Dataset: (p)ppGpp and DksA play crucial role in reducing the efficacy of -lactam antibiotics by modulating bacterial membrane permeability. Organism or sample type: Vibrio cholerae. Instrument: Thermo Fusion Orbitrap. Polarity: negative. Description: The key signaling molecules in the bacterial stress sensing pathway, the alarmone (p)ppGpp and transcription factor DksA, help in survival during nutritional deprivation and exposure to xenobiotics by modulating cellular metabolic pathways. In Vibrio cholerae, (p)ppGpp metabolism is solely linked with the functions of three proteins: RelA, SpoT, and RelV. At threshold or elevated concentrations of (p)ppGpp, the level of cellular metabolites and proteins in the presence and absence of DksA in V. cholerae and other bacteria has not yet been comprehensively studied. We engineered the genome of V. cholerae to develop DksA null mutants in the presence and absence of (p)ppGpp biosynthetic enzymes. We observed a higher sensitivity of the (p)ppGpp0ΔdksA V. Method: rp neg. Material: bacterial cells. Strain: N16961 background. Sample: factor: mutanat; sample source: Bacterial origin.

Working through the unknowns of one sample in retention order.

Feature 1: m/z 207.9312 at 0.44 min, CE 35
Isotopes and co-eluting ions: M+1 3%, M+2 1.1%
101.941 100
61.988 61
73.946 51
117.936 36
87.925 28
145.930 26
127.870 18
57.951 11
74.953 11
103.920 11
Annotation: Reads as inorganic or metal-containing ion.

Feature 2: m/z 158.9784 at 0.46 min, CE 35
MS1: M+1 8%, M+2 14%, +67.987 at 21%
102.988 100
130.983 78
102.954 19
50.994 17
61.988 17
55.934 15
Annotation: Likely magnesium adduct ion: MgC3H3O6-.

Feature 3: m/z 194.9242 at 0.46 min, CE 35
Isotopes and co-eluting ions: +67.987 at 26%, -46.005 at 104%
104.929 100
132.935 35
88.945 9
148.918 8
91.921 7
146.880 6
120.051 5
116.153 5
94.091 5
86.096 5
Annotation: Reads as inorganic or metal-containing ion.

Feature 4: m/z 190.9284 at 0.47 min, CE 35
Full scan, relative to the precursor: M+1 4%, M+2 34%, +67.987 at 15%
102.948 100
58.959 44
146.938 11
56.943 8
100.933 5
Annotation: Reads as inorganic or metal-containing ion.

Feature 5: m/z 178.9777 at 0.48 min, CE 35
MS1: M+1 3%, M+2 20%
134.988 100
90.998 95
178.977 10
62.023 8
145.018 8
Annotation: Reads as inorganic or metal-containing ion. This scan alone may not settle the call.

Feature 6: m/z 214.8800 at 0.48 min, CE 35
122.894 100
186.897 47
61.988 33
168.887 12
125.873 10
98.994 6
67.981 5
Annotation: Reads as inorganic or metal-containing ion.

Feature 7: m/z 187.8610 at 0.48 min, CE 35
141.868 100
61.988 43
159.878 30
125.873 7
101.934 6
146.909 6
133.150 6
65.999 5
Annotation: Reads as inorganic or metal-containing ion. This scan alone may not settle the call.

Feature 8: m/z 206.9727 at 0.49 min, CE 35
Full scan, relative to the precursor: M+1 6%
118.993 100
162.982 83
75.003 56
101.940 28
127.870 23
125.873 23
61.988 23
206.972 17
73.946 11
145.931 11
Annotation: Reads as inorganic or metal-containing ion.

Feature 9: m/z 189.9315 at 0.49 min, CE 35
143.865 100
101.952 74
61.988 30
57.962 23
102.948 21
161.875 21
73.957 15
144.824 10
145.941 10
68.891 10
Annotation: Reads as inorganic or metal-containing ion. The spectrum may be mixed.

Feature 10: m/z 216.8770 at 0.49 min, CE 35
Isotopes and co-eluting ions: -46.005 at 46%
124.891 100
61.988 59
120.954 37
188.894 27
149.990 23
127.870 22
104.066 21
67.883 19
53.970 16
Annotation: Reads as inorganic or metal-containing ion.

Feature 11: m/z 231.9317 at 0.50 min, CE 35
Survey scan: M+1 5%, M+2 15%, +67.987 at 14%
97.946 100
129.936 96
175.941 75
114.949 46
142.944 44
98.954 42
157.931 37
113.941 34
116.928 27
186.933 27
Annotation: Reads as inorganic or metal-containing ion.

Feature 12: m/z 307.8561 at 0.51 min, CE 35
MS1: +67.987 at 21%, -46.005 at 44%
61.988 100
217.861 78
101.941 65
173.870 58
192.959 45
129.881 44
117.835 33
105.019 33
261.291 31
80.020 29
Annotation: Reads as inorganic or metal-containing ion. This scan alone may not settle the call.

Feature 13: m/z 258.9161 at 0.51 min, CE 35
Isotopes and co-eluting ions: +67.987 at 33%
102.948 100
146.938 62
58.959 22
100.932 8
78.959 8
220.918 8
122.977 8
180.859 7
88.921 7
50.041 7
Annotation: Reads as inorganic or metal-containing ion.

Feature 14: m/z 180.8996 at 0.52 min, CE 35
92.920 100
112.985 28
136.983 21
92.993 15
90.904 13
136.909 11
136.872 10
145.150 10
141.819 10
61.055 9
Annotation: Reads as inorganic or metal-containing ion. The spectrum may be mixed.

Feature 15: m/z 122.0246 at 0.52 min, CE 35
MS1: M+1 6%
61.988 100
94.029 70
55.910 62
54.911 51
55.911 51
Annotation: Tentative composition C6H4NO2-. This scan alone may not settle the call. Much of the strong signal is not assigned to this ion.
